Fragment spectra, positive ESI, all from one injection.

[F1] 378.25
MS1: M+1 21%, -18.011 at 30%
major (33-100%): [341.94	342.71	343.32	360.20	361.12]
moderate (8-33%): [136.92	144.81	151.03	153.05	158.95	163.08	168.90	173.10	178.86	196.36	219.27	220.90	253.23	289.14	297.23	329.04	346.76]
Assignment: Ion formula probably C18H36NO7+. The call may need more than this one scan. Retention 62.8 min. CE 35.

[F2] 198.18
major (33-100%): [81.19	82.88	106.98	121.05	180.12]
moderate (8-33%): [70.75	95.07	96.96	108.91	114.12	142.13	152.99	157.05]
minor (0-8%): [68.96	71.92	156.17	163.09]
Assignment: Ion formula probably C12H24NO+. The call may need more than this one scan. Retention 63.1 min. CE 35.

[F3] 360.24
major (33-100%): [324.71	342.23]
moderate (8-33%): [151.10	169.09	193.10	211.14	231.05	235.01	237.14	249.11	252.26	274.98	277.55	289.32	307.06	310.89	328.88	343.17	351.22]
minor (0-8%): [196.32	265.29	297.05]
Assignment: Ion formula probably C18H34NO6+. The call may need more than this one scan. The spectrum may be mixed. Retention 63.3 min. CE 35.

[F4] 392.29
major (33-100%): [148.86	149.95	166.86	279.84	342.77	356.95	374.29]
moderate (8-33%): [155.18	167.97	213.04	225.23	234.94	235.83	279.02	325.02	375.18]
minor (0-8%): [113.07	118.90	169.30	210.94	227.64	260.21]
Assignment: Ion formula probably C22H38N3O3+. The call may need more than this one scan. The spectrum may be mixed. Retention 63.4 min. CE 35.

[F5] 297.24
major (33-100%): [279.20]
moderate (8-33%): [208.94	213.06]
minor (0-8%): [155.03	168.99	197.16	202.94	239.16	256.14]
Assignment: Ion formula probably C18H33O3+. The call may need more than this one scan. Retention 63.7 min. CE 35.

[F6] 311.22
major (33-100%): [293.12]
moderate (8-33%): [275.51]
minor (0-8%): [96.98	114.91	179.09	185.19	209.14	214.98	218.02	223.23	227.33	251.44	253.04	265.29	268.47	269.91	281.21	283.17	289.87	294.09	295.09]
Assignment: Ion formula probably C18H31O4+. The call may need more than this one scan. Retention 63.7 min. CE 35.

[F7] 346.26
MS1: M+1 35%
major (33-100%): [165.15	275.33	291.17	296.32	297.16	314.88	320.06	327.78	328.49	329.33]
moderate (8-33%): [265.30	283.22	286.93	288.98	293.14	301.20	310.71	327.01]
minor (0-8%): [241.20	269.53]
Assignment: Ion formula probably C18H36NO5+. The call may need more than this one scan. Retention 63.8 min. CE 35.

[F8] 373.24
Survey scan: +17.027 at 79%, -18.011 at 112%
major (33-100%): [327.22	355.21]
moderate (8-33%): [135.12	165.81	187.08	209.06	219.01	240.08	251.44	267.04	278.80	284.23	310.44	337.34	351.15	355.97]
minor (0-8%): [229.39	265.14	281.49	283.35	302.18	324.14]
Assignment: Ion formula probably C23H33O4+. The call may need more than this one scan. Retention 63.8 min. CE 35.

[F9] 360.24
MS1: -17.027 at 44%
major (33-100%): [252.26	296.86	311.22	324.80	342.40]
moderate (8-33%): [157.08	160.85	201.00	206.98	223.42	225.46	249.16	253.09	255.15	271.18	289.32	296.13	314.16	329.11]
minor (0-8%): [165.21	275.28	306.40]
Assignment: Ion formula probably C18H34NO6+. The call may need more than this one scan. Retention 64.1 min. CE 35.

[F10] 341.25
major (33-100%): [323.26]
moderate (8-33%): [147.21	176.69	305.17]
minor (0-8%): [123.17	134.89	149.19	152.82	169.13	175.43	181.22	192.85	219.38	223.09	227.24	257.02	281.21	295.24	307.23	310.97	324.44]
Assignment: Ion formula probably C23H33O2+. The call may need more than this one scan. Retention 64.1 min. CE 35.

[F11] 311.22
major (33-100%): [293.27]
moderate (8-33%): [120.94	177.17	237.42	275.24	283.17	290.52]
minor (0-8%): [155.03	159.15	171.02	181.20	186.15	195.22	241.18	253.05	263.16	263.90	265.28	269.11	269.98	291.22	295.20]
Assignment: Ion formula probably C18H31O4+. The call may need more than this one scan. The spectrum may be mixed. Retention 64.4 min. CE 35.

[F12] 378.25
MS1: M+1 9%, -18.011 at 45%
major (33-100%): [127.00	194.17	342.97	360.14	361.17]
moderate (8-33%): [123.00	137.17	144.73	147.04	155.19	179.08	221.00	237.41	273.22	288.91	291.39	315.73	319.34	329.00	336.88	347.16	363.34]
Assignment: Ion formula probably C18H36NO7+. The call may need more than this one scan. Retention 64.4 min. CE 35.

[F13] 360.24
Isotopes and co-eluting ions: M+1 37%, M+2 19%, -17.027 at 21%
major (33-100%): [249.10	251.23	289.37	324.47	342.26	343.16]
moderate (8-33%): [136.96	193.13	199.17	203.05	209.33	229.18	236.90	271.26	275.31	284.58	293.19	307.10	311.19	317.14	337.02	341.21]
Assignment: Ion formula probably C18H34NO6+. The call may need more than this one scan. Retention 64.5 min. CE 35.

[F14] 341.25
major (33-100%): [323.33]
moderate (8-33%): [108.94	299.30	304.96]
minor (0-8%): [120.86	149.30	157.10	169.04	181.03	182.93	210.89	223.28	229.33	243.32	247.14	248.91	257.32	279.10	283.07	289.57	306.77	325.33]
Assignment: Ion formula probably C23H33O2+. The call may need more than this one scan. Retention 64.6 min. CE 35.

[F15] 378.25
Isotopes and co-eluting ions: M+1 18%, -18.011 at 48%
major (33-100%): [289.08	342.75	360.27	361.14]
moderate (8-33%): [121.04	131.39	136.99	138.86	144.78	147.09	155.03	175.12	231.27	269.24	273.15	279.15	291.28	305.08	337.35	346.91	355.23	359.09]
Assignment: Ion formula probably C18H36NO7+. The call may need more than this one scan. Retention 64.8 min. CE 35.

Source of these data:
Instrument: LTQ-FT (Thermo Fisher Scientific)
This injection: a blank or control run
Dataset: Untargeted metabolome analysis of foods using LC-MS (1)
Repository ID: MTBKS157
